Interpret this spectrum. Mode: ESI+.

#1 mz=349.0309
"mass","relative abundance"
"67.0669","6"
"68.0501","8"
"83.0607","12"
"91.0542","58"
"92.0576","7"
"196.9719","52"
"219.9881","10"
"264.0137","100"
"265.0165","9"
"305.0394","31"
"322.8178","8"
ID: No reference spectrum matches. No formula scored well. Small ions: 91.0542 C7H7+, 83.0607 C4H7N2+, 68.0501 C4H6N+. Often a marker: 91.0542 (benzyl or tropylium); isomers are possible. Retention time: 2.9 min.

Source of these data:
Source: Rattus norvegicus
Mass spectrometer: Q Exactive
Preparation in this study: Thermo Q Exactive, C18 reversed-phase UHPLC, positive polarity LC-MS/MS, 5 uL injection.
Sample: method: C18 RP-UHPLC, Q Exactive, positive mode; material: plasma
